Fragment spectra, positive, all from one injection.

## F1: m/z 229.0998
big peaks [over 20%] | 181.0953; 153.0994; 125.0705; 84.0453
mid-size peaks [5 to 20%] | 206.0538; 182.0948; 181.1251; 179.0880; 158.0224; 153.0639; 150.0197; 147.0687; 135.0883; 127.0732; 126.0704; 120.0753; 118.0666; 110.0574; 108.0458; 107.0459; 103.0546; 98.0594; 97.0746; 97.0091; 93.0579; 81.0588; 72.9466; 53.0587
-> Ion C10H17N2O2S+, likely [M+H]+ of C10H16N2O2S; structure open. This scan alone may not settle the call. Retention 3.1 min.
Chance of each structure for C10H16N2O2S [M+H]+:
cyclo(methionylpropyl), CSCCC1NC(=O)C2CCCN2C1=O: 37%
none of these: 63%

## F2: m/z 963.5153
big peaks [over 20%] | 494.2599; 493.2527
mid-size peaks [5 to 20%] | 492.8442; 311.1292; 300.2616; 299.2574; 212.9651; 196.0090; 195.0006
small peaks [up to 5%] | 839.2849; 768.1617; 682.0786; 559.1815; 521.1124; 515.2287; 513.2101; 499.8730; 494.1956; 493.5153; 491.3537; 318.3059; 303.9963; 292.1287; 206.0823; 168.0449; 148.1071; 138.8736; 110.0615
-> Tentatively the lipid LPG 15:0 (C21H43O9P, [2M+Na]+). This ion alone may not settle the call. Retention 6.4 min.

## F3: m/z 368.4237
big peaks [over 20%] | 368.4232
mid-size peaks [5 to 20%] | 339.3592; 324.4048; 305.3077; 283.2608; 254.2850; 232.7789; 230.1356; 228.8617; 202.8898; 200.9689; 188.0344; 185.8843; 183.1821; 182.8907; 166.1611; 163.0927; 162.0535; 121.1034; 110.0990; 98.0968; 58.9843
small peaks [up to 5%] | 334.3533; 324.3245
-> Tentative composition C25H54N+. This scan alone may not settle the call. Retention 9.8 min.

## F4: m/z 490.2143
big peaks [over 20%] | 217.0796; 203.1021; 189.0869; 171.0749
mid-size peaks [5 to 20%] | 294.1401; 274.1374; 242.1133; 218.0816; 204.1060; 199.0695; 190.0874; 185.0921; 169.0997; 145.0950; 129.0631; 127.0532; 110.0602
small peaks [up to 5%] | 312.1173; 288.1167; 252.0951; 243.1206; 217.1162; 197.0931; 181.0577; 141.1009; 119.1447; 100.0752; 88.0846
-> Assigned ions: 274.1374 C11H20N3O5+, 242.1133 C10H16N3O4+, 203.1021 C8H15N2O4+, 189.0869 C7H13N2O4+, 171.0749 C7H11N2O3+, 110.0602 C6H8NO+. Tentative composition C19H32N5O10+. Retention 0.8 min.

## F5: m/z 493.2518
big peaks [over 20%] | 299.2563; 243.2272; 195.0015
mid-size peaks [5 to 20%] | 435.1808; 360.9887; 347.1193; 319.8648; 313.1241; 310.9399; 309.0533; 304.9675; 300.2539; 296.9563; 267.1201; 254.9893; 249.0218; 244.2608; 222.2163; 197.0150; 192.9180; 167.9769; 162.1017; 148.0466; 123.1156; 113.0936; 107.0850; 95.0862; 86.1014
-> Tentative composition C21H43NaO9P+. This scan alone may not settle the call. Retention 6.3 min.

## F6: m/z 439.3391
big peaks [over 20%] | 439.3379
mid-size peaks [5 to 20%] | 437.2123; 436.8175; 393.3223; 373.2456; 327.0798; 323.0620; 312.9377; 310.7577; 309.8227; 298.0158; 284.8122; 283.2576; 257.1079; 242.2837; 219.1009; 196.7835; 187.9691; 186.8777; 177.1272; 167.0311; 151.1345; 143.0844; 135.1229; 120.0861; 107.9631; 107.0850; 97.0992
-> Tentative composition C24H48NaO5+. This ion alone may not settle the call. Retention 9.7 min.

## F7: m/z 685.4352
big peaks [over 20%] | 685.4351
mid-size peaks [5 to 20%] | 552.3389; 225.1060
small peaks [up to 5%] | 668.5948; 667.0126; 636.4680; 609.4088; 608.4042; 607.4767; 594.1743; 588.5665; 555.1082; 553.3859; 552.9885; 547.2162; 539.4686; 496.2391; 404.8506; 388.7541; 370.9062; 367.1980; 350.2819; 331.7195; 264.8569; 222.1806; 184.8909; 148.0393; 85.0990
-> Tentative composition C42H63NaO4P+. This ion alone may not settle the call. Retention 8.9 min.

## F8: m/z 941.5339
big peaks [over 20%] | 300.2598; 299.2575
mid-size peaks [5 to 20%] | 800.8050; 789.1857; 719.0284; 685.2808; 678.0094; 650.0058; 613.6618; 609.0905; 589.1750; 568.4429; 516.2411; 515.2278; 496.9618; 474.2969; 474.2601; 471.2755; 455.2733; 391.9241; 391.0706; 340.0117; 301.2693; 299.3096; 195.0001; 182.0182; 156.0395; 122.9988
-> Tentatively the lipid LPG 15:0 (C21H43O9P, [2M+H]+). This ion alone may not settle the call. Retention 6.4 min.

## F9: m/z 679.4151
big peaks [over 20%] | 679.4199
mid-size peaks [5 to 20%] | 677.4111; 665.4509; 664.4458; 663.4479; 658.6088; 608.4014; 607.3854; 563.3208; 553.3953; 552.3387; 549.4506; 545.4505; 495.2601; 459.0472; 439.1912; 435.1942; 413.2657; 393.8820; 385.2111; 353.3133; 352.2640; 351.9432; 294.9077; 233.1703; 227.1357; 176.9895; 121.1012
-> Tentative composition C39H60NaO8+. This ion alone may not settle the call. Retention 8.5 min.

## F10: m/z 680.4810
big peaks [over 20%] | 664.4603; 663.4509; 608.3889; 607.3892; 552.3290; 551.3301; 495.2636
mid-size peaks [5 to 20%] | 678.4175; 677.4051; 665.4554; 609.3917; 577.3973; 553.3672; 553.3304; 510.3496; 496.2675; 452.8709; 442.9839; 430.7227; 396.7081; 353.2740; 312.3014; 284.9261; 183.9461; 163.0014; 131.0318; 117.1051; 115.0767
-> Assigned ions: 607.3892 C38H56O4P+, 495.2636 C30H40O4P+. Tentative composition C42H67NO4P+. Class: Organic phosphoric acids and derivatives. Retention 9.5 min.

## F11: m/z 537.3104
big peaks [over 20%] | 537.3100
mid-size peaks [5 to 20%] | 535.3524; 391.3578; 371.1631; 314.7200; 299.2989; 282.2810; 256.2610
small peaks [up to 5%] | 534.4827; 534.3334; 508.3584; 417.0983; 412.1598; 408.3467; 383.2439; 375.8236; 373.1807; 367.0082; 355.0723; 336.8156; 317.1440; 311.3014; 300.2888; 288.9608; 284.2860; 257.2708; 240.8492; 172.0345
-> Tentative composition C31H47NaO4P+. This ion alone may not settle the call. Retention 9.6 min.

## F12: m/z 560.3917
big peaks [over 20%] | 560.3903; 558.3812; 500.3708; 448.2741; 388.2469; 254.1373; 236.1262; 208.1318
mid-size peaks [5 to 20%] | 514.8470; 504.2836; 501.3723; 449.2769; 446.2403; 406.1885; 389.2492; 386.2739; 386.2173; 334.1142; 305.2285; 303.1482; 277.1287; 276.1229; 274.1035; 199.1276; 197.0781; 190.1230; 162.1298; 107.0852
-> Ion C31H55NNaO6+, likely [M+Na]+ of C31H55NO6; structure open. This scan alone may not settle the call. Retention 9.7 min.

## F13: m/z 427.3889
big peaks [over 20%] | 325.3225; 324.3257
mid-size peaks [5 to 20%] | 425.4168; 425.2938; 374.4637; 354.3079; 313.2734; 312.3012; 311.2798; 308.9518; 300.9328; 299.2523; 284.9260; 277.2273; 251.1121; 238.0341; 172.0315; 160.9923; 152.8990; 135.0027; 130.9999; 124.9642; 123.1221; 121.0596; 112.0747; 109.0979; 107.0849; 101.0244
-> Fragments: 325.3225 C20H41N2O+, 324.3257 C21H42NO+. Tentative composition C25H51N2O3+. Retention 7.4 min.
Chance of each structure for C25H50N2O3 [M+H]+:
carboxymethyl-dimethyl-[3-(octadecanoylamino)propyl]azanium, CCCCCCCCCCCCCCCCCC(=O)NCCC[N+](C)(C)CC(=O)[O-]: 38%
CC(C)CCCCCCCCCCCCCCC(=O)NCCC[N+](C)(C)CC(=O)[O-]: 5%
none of these: 57%

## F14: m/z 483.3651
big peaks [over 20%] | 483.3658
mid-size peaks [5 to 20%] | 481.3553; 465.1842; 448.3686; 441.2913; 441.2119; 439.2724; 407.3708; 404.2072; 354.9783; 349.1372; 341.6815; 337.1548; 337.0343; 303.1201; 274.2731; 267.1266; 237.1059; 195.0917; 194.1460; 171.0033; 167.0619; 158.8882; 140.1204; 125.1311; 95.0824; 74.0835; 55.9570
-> Tentative composition C26H52NaO6+. This ion alone may not settle the call. Retention 9.6 min.

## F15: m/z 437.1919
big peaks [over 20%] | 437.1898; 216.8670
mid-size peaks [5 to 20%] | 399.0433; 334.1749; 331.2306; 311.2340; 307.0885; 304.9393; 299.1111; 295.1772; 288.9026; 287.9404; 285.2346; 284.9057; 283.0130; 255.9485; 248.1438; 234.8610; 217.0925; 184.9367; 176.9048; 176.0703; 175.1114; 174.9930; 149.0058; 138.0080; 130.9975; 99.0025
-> Tentative composition C24H30NaO6+. This ion alone may not settle the call. Much of the strong signal is not assigned to this ion. Retention 6.1 min.

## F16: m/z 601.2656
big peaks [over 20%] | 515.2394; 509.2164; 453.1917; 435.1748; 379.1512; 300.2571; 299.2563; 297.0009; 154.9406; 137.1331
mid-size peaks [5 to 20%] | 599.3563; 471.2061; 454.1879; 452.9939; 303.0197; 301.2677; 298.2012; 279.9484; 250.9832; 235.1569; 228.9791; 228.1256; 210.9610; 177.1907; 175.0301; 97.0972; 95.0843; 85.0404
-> Small ions: 137.1331 C10H17+, 85.0404 C3H5N2O+. Retention 6.3 min.

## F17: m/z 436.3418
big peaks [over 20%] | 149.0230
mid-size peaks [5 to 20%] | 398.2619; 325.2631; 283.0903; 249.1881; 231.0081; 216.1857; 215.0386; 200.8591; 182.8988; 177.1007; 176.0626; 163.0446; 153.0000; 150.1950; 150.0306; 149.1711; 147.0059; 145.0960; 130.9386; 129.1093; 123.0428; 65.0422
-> Fragment formulas: 149.0230 C8H5O3+, 123.0428 C7H7O2+. Tentative composition C26H46NO4+. Class: Benzene and substituted derivatives. Retention 9.8 min.

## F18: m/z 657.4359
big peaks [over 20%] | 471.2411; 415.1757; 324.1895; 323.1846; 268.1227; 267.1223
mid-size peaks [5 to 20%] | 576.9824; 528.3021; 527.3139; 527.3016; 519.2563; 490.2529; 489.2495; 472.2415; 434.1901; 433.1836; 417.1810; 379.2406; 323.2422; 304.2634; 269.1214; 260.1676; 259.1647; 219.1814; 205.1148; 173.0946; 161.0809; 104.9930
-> Ion C39H61O8+, likely [M+H]+ of C39H60O8; structure open. This scan alone may not settle the call. Retention 8.5 min.
Chance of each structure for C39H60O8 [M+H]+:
CC(C)(C)c1cc(CCC(=O)OCC(CO)(CO)COC(=O)CCc2cc(C(C)(C)C)c(O)c(C(C)(C)C)c2)cc(C(C)(C)C)c1O: 24%
CC(C)(C)c1cc(CCC(=O)OCC(C)(COC(=O)CCc2cc(C(C)(C)C)c(O)c(C(C)(C)C)c2)C(O)O)cc(C(C)(C)C)c1O: 7%
CC(C)(C)c1cc(CCC(=O)OCOCCCOCOC(=O)CCc2cc(C(C)(C)C)c(O)c(C(C)(C)C)c2)cc(C(C)(C)C)c1O: 3%
none of these: 66%

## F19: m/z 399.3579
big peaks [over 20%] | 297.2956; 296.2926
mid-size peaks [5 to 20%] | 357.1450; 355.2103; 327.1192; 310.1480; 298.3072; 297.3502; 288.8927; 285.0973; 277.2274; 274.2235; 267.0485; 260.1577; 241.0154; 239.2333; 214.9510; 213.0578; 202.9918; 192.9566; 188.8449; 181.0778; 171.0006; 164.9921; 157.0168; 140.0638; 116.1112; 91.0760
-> Main product ions: 296.2926 C19H38NO+, 91.0760 C4H11O2+. Ion C23H47N2O3+, likely [M+H]+ of C23H46N2O3; structure open. Class: Carboxylic acids and derivatives. Retention 6.7 min.
Chance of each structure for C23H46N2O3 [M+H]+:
pendecamaine, CCCCCCCCCCCCCCCC(=O)NCCC[N+](C)(C)CC(=O)[O-]: 47%
none of these: 53%

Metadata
Species: Achromobacter xylosoxidans
MS platform: maXis
Study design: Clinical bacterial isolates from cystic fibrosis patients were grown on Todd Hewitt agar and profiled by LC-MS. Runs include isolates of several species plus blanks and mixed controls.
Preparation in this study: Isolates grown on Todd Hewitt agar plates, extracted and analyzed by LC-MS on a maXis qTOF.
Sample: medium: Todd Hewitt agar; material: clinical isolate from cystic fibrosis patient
Study: CF Strains Todd Hewitt Agar
